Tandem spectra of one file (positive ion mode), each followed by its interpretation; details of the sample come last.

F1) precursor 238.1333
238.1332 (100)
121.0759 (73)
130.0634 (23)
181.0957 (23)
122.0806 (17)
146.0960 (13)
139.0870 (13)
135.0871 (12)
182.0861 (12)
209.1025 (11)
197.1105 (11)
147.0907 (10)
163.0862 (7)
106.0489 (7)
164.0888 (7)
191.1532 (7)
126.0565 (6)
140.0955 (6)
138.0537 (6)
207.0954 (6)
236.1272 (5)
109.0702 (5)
Ion formula probably C15H16N3+. Elutes at 6.8 min.

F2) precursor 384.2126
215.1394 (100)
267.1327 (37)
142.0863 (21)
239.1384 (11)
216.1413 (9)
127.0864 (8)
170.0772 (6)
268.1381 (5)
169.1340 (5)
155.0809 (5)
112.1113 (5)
Composition C18H30N3O6+; not identified further. A better scan would help confirm this. Elutes at 6.4 min.

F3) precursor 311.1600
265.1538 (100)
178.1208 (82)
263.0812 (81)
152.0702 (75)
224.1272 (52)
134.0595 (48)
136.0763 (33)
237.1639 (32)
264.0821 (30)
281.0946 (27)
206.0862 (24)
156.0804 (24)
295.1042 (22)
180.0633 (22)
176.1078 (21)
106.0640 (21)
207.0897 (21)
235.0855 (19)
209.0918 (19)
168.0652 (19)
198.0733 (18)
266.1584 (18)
Precursor loses CH2O2 to 265.1538. Low-mass fragments fit 168.0652 C8H10NO3+, 152.0702 C8H10NO2+, 106.0640 C7H8N+. Elutes at 6.4 min.

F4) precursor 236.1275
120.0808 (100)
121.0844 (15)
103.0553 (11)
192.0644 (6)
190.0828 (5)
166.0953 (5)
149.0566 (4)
[M+H]+ of C13H17NO3; a weak lead is Phe-C4:0, CCCC(=O)NC(Cc1ccccc1)C(=O)O or something close to it. A better scan would help confirm this. Elutes at 6.7 min.
Chance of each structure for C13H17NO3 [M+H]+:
0.40 Phe-C4:0, CCCC(=O)NC(Cc1ccccc1)C(=O)O
0.60 not listed
Assigned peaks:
192.0644 C10H10NO3+ loss of C3H8
120.0808 C8H10N+

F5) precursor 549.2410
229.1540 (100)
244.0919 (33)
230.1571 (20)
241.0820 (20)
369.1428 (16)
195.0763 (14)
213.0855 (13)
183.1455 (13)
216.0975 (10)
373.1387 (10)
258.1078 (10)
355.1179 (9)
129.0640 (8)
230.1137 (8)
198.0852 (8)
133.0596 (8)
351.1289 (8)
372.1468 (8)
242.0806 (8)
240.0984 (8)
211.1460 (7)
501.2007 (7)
Unknown. Elutes at 6.7 min.

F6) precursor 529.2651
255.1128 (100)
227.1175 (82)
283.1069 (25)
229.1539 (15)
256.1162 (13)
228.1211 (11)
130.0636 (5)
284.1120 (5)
Ion formula probably C27H37N4O7+. This ion alone may not settle the call. Elutes at 6.5 min.

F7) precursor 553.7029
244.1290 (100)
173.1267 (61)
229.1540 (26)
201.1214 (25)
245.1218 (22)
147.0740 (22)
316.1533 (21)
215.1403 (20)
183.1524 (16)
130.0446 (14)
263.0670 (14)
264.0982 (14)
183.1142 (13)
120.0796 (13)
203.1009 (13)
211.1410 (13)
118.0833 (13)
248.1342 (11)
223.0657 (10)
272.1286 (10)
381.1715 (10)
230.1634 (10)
Low-mass fragments fit 120.0796 C8H10N+. Elutes at 6.4 min.

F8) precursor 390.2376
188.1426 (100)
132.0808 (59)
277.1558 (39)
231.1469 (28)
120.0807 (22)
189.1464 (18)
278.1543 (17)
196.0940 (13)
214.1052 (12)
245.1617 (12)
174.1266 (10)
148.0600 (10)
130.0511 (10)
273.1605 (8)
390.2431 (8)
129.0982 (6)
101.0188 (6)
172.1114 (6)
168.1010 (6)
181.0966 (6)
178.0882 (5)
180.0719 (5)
Ion formula probably C21H32N3O4+. Elutes at 6.6 min.
Assigned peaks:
277.1558 C18H19N3+•
188.1426 C13H18N+
181.0966 C9H13N2O2+
174.1266 C12H16N+
172.1114 C12H14N+
168.1010 C9H14NO2+
148.0600 C5H10NO4+
132.0808 C9H10N+
120.0807 C8H10N+

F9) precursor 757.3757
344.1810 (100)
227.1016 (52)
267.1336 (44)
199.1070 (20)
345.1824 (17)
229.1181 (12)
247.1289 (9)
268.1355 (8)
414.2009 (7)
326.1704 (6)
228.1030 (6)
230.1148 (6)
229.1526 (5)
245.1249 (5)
Ion formula probably C37H53N6O11+. Elutes at 6.8 min.
Assigned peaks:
414.2009 C22H28N3O5+
344.1810 C15H26N3O6+
326.1704 C15H24N3O5+
247.1289 C11H15N6O+
227.1016 C10H15N2O4+
199.1070 C9H15N2O3+

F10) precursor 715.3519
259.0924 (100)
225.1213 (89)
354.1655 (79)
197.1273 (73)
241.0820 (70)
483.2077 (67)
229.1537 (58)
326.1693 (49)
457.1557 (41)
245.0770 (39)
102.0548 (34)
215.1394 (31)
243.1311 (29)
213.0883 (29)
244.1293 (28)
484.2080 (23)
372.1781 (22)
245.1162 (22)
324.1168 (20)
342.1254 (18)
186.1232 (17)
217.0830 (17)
Low-mass fragments fit 102.0548 C4H8NO2+. Elutes at 6.6 min.

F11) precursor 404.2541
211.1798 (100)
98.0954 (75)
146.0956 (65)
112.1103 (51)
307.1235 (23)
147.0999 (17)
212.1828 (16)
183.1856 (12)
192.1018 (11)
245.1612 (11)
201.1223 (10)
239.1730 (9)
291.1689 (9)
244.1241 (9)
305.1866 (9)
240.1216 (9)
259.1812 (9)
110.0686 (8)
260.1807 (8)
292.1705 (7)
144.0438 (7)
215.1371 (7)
Ion formula probably C22H34N3O4+. Elutes at 6.3 min.
Chance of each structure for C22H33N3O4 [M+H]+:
0.15 CC(C)C(N)C(=O)NCC1CCC(C(=O)NC(Cc2ccccc2)C(=O)O)CC1
0.85 not listed
Assigned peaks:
291.1689 C16H23N2O3+
240.1216 C12H18NO4+
215.1371 C10H19N2O3+
211.1798 C12H23N2O+
201.1223 C9H17N2O3+
192.1018 C11H14NO2+
183.1856 C11H23N2+
146.0956 C10H12N+
144.0438 C9H6NO+
98.0954 C6H12N+

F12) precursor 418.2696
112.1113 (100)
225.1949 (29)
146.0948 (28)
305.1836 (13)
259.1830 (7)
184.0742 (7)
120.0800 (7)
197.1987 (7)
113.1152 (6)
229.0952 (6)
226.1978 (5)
Low-mass fragments fit 120.0800 C8H10N+, 112.1113 C7H14N+. Tentative formulas, best first: C23H36N3O4+, score 0.26. Elutes at 6.7 min.

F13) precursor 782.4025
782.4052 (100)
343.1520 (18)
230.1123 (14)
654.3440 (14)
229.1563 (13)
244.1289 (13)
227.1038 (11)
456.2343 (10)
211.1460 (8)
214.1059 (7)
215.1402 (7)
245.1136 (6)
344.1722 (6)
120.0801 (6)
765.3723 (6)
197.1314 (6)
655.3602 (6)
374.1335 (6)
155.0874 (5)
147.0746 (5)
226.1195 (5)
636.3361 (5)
Precursor loses NH3 to 765.3723. Low-mass fragments fit 120.0801 C8H10N+. Commonly read as 120.0801 (phenylalanine immonium), though other structures fit. Elutes at 6.5 min.

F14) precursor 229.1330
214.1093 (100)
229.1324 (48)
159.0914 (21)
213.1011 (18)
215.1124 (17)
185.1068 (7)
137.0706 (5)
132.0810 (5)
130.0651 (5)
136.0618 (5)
[M+H]+ of C14H16N2O, probably Aureusimine B, CC(C)c1ncc(Cc2ccccc2)[nH]c1=O. Class: Diazines. Elutes at 6.8 min.
Chance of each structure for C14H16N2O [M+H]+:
0.72 Aureusimine B, CC(C)c1ncc(Cc2ccccc2)[nH]c1=O
0.28 not listed
Assigned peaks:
229.1324 C14H17N2O+ (precursor)
214.1093 C13H14N2O+•
213.1011 C13H13N2O+ loss of CH4
185.1068 C12H13N2+ loss of C2H4O
159.0914 C10H11N2+ loss of C4H6O
137.0706 C7H9N2O+ from *c1cnc(C(C)C)c(=O)[nH]1
132.0810 C9H10N+ loss of C5H7NO
130.0651 C9H8N+ loss of C5H9NO

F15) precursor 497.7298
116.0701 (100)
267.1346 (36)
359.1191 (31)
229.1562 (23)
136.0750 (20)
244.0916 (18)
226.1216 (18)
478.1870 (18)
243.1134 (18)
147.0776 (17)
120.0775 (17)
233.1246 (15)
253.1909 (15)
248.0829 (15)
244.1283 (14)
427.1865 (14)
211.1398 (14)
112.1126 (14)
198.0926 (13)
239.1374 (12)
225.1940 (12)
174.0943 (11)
Low-mass fragments fit 136.0750 C8H10NO+, 116.0701 C5H10NO2+. Commonly read as 136.0750 (tyrosine immonium), though other structures fit. Elutes at 6.8 min.

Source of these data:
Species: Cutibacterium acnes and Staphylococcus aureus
Instrument: maXis
Study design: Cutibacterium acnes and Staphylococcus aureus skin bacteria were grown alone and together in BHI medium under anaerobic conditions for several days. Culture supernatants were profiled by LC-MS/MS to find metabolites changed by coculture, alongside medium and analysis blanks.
Time: day 6
Treatment: coculture
Material: culture supernatant
Strain: KPA171202 and JE2
Medium: BHI broth, anaerobic
Extract: methanol-water (4:1)
Dataset: C.acnes and S.aureus BHI coculture
MassIVE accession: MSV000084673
